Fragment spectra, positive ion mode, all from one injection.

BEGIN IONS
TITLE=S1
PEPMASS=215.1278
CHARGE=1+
55.018 3
67.055 9 C5H7+
81.070 8 C6H9+
85.065 4
91.054 16 C7H7+
93.070 6 C7H9+
95.049 3
95.086 8 C7H11+
105.070 9 C8H9+
107.086 13 C8H11+
109.101 24 C8H13+
119.086 6 C9H11+
123.117 5 C9H15+
133.101 100
137.096 3
143.085 4 C11H11+
151.112 55 C10H15O+
161.096 19 C11H13O+
169.123 4
179.107 13 C11H15O2+
197.117 6 C11H17O3+
215.128 80 precursor
END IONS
A weak lead: FA 11:2;O2, C11H18O4, [M+H]+. (p = 0.61). It comes off at 3.1 min.

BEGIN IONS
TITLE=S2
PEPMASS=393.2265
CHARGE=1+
81.070 5 C6H9+
85.065 4 C5H9O+
95.049 6 C6H7O+
95.086 6 C7H11+
99.044 7 C5H7O2+
107.086 6 C8H11+
109.065 7 C7H9O+
111.081 4 C7H11O+
123.080 9 C8H11O+
125.096 10 C8H13O+
127.075 6 C7H11O2+
135.080 5 C9H11O+
137.060 6 C8H9O2+
149.024 10 C8H5O3+
150.027 6
153.091 6 C9H13O2+
163.112 5 C11H15O+
167.070 8 C9H11O3+
181.049 10 C9H9O4+
335.184 4 C19H27O5+
375.214 8
393.225 100 precursor
END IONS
Best ion formula, uncertain: C22H33O6+. A better scan would help confirm this. (p = 0.69). It comes off at 3.1 min.

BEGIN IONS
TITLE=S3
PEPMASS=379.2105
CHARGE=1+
71.050 5 C4H7O+
81.070 7 C6H9+
85.065 5 C5H9O+
93.070 6 C7H9+
95.086 6 C7H11+
99.044 8 C5H7O2+
107.086 9 C8H11+
109.065 7 C7H9O+
111.080 5 C7H11O+
119.086 6 C9H11+
121.101 5
123.081 5 C8H11O+
125.096 11 C8H13O+
127.075 5 C7H11O2+
133.101 5
135.081 5 C9H11O+
149.097 4 C10H13O+
209.117 6 C12H17O3+
249.146 7
263.125 12
321.166 6
379.211 100 precursor
END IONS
Ion C21H31O6+, likely [M+H]+ of C21H30O6; structure open. (p = 0.73). It comes off at 3.1 min.

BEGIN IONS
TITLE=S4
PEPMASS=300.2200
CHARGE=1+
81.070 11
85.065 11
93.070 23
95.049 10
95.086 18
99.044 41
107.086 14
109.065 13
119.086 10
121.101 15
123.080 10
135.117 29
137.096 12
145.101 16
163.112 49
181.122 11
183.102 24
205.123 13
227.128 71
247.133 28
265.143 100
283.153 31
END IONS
By mass alone: 107.086 C8H11+, 99.044 C5H7O2+, 95.086 C7H11+, 93.070 C7H9+, 85.065 C5H9O+, 81.070 C6H9+. It comes off at 3.1 min.

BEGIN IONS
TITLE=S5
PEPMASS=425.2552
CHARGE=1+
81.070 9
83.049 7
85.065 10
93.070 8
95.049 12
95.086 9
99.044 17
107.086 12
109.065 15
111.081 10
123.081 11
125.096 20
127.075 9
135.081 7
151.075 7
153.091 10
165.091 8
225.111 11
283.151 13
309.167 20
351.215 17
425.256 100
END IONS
By mass alone: 125.096 C8H13O+, 123.081 C8H11O+, 111.081 C7H11O+, 107.086 C8H11+, 95.086 C7H11+, 95.049 C6H7O+, 93.070 C7H9+, 85.065 C5H9O+, 83.049 C5H7O+, 81.070 C6H9+. It comes off at 3.1 min.

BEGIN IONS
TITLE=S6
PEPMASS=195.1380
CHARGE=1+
56.965 28
81.070 48 C6H9+
85.065 24 C5H9O+
93.070 71 C7H9+
95.086 77 C7H11+
107.049 31 C7H7O+
107.086 57 C8H11+
109.065 28 C7H9O+
109.959 38
113.964 100
119.086 65 C9H11+
131.086 24 C10H11+
131.975 55
133.101 31
135.044 48
135.080 34 C9H11O+
135.117 80
137.096 67 C9H13O+
142.065 47
151.070 56
159.117 66 C12H15+
177.128 71 C12H17O+
END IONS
Ion C12H19O2+, likely [M+H]+ of C12H18O2; structure open. (p = 0.94). It comes off at 3.2 min.

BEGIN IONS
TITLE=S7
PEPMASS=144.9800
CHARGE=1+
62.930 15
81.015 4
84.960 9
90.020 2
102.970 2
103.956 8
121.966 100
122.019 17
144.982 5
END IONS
Reads as inorganic or metal-containing ion. (p = 0.80). It comes off at 3.2 min.

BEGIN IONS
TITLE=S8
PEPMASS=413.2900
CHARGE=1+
71.050 29 C4H7O+
81.070 24 C6H9+
85.065 26 C5H9O+
93.070 25 C7H9+
95.086 23 C7H11+
99.044 37 C5H7O2+
99.081 26 C6H11O+
107.086 33 C8H11+
109.065 35 C7H9O+
119.085 22 C9H11+
121.101 23
123.080 30 C8H11O+
125.096 100 C8H13O+
127.076 26 C7H11O2+
127.112 51 C8H15O+
135.081 22 C9H11O+
149.097 23 C10H13O+
155.107 38 C9H15O2+
163.112 23 C11H15O+
165.128 35 C11H17O+
189.128 28 C13H17O+
359.260 23 C23H35O3+
END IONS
Best ion formula, uncertain: C23H41O6+. (p = 0.64). It comes off at 3.2 min.

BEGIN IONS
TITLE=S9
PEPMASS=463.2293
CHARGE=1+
85.029 5 C4H5O2+
107.049 100 C7H7O+
121.065 7 C8H9O+
131.049 30 C9H7O+
133.065 18 C9H9O+
145.065 8 C10H9O+
147.081 17 C10H11O+
159.081 9 C11H11O+
171.081 6 C12H11O+
173.060 28 C11H9O2+
173.096 16 C12H13O+
187.112 28 C13H15O+
189.127 12 C13H17O+
197.060 7 C13H9O2+
213.128 11 C15H17O+
283.169 6 C19H23O2+
307.169 20
319.169 5 C22H23O2+
331.169 5 C23H23O2+
349.180 18 C23H25O3+
373.181 6 C25H25O3+
463.225 8
END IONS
[M+H]+ of C25H34O8; a weak lead is OCC1OC(OC(CCCCc2ccc(O)cc2)CCc2ccc(O)cc2)C(O)C(O)C1O or something close to it. (p = 0.69). It comes off at 3.2 min.

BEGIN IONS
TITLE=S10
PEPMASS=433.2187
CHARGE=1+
69.034 6 C4H5O+
81.034 7 C5H5O+
107.049 100 C7H7O+
107.086 6 C8H11+
121.065 7 C8H9O+
125.096 9 C8H13O+
131.049 48 C9H7O+
133.065 23 C9H9O+
147.080 19 C10H11O+
149.060 8 C9H9O2+
159.081 13 C11H11O+
171.081 6 C12H11O+
173.060 8 C11H9O2+
173.096 26 C12H13O+
181.050 6 C9H9O4+
187.112 39 C13H15O+
189.128 11 C13H17O+
203.070 10 C12H11O3+
213.128 17 C15H17O+
307.169 46 C21H23O2+
349.181 8 C23H25O3+
361.180 13 C24H25O3+
END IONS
Ion C24H33O7+, likely [M+H]+ of C24H32O7; structure open. (p = 0.79). It comes off at 3.2 min.

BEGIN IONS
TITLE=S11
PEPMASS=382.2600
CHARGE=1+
59.050 10 C3H7O+
71.049 1 C4H7O+
83.049 2 C5H7O+
95.086 2 C7H11+
97.065 2 C6H9O+
99.044 2 C5H7O2+
107.086 2 C8H11+
109.065 2 C7H9O+
115.075 5 C6H11O2+
117.091 3 C6H13O2+
123.042 12
123.080 2 C8H11O+
125.096 2 C8H13O+
127.112 6 C8H15O+
165.091 2 C10H13O2+
167.069 2
262.215 2
290.211 33 C18H28NO2+
291.216 3
308.222 5 C18H30NO3+
364.251 2
382.260 100 precursor
END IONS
Ion C21H36NO5+, likely [M+H]+ of C21H35NO5; structure open. (p = 0.75). It comes off at 3.2 min.

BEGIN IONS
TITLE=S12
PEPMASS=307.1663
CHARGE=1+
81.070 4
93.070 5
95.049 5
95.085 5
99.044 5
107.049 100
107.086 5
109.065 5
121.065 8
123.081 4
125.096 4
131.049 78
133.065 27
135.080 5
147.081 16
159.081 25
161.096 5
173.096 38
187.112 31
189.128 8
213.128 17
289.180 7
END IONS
By mass alone: 99.044 C5H7O2+. Ranked ion formulas (unconfirmed): C16H23N2O4+ 0.19; C14H28O5P+ 0.09. It comes off at 3.3 min.

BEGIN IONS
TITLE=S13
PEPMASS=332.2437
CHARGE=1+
81.070 19 C6H9+
93.070 14 C7H9+
95.086 13 C7H11+
97.101 14 C7H13+
105.070 15 C8H9+
107.086 22 C8H11+
109.065 50 C7H9O+
111.080 20 C7H11O+
125.060 13 C7H9O2+
125.096 30 C8H13O+
127.112 27 C8H15O+
155.107 33 C9H15O2+
175.112 23 C12H15O+
189.112 18 C9H17O4+
193.159 24
211.169 33 C13H23O2+
261.185 28 C17H25O2+
269.190 17
279.195 100 C17H27O3+
287.199 16
297.208 20 C17H29O4+
315.196 36
END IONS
Ion C17H34NO5+, likely [M+NH4]+ of C17H30O5; structure open. (p = 0.87). It comes off at 3.3 min.

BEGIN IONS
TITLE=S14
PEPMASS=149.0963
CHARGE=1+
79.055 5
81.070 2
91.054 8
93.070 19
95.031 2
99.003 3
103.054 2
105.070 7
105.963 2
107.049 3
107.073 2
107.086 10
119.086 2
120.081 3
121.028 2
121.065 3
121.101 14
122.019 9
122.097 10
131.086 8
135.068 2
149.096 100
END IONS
Mass differences fit H2O to 131.086, C2H4 to 121.065, C2H2O to 107.086, C3H6 to 107.049. By mass alone: 131.086 C10H11+, 120.081 C8H10N+, 119.086 C9H11+, 107.086 C8H11+, 105.070 C8H9+, 103.054 C8H7+, 93.070 C7H9+, 91.054 C7H7+, 81.070 C6H9+, 79.055 C6H7+. It comes off at 3.3 min.

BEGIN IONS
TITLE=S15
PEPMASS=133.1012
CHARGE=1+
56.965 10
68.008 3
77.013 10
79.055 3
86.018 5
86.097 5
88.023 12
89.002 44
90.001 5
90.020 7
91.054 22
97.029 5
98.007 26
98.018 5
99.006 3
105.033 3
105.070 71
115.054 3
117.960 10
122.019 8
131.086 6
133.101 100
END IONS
Ion formula C10H13+; adduct and structure open. It comes off at 3.3 min.

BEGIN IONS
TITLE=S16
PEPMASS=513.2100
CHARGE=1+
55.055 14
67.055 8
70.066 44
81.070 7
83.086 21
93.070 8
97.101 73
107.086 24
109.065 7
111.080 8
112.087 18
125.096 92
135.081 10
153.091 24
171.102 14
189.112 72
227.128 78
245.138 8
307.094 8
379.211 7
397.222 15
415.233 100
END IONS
Mass differences fit H3PO4 to 415.233. By mass alone: 107.086 C8H11+, 97.101 C7H13+, 93.070 C7H9+, 83.086 C6H11+, 81.070 C6H9+, 70.066 C4H8N+, 67.055 C5H7+, 55.055 C4H7+. It comes off at 3.4 min.

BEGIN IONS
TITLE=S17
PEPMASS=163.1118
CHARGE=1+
67.055 13 C5H7+
79.054 26 C6H7+
81.070 16 C6H9+
91.054 15 C7H7+
93.070 38 C7H9+
95.086 14 C7H11+
100.024 19
105.070 21 C8H9+
107.049 19 C7H7O+
107.086 43 C8H11+
116.966 34
117.070 30 C9H9+
119.086 18 C9H11+
121.065 19 C8H9O+
121.101 22
131.049 22
135.081 12 C9H11O+
135.117 28
139.982 77
140.030 39
145.101 52 C11H13+
163.112 100 precursor
END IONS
Ion formula C11H15O+; adduct and structure open. (p = 1.00). It comes off at 3.4 min.

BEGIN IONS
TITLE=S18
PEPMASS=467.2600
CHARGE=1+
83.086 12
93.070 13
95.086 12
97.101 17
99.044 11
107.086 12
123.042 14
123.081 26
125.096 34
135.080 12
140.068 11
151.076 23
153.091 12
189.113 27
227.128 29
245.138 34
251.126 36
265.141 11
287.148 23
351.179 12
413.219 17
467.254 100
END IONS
By mass alone: 125.096 C8H13O+, 123.081 C8H11O+, 107.086 C8H11+, 99.044 C5H7O2+, 97.101 C7H13+, 95.086 C7H11+, 93.070 C7H9+, 83.086 C6H11+. Ranked ion formulas (unconfirmed): C23H40NaO8+ 0.23. It comes off at 3.4 min.

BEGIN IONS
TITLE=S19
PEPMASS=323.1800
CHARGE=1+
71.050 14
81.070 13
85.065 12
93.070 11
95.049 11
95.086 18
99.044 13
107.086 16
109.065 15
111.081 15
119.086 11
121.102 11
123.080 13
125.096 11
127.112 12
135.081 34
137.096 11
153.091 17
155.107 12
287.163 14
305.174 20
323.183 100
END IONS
By mass alone: 155.107 C9H15O2+, 137.096 C9H13O+, 135.081 C9H11O+, 127.112 C8H15O+, 125.096 C8H13O+, 119.086 C9H11+, 111.081 C7H11O+, 107.086 C8H11+, 95.086 C7H11+, 93.070 C7H9+, 85.065 C5H9O+, 81.070 C6H9+, 71.050 C4H7O+. It comes off at 3.4 min.

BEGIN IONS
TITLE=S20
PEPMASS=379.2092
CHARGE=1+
59.050 9 C3H7O+
71.049 10 C4H7O+
81.070 15 C6H9+
85.065 11 C5H9O+
93.070 16 C7H9+
95.086 17 C7H11+
99.044 16 C5H7O2+
107.086 17 C8H11+
109.065 15 C7H9O+
109.101 12 C8H13+
119.086 10 C9H11+
121.101 13
123.081 10 C8H11O+
125.096 40 C8H13O+
127.075 13 C7H11O2+
127.112 10 C8H15O+
133.101 12
135.081 12 C9H11O+
147.117 12 C11H15+
149.096 12 C10H13O+
153.091 11 C9H13O2+
379.209 100 precursor
END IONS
Best ion formula, uncertain: C19H32NaO6+. This ion alone may not settle the call. (p = 0.78). It comes off at 3.4 min.

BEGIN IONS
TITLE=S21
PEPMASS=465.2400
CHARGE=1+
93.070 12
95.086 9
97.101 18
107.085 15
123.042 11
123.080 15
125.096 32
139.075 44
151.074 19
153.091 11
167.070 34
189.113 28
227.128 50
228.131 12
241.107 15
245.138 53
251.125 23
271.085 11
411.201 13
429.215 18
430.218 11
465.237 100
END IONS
By mass alone: 107.085 C8H11+, 97.101 C7H13+, 95.086 C7H11+, 93.070 C7H9+. It comes off at 3.4 min.

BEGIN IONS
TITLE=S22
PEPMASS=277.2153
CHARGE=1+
71.050 12 C4H7O+
81.070 11 C6H9+
93.070 17 C7H9+
95.086 27 C7H11+
99.044 11 C5H7O2+
105.070 12 C8H9+
107.086 19 C8H11+
109.101 15 C8H13+
119.086 14 C9H11+
121.101 14
127.112 9 C8H15O+
129.018 10
133.050 15
133.101 17
135.117 11
145.101 14 C11H13+
147.117 9 C11H15+
149.133 14 C11H17+
157.050 100
159.117 12 C12H15+
173.133 21 C13H17+
201.164 12 C15H21+
END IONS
Ion C18H29O2+, likely [M+H]+ of C18H28O2; structure open. (p = 0.78). It comes off at 3.5 min.
Candidates for C18H28O2 [M+H]+, with the chance of each: Bolandiol, CC12CCC3C4CCC(O)C=C4CCC3C1CCC2O, p=0.07 | CC(=O)CCC=C(C)C=CC1=C(C)C(O)CCC1(C)C, p=0.04 | other, p=0.89

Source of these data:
Organism or sample type: Homo sapiens
MS platform: Q Exactive
Sample: extract: ethanol-water (9:1); clinical group: healthy; material: oral cavity; method: C18 positive ESI, Q Exactive
Title: Amerindians UrbanizationGradient
Accession: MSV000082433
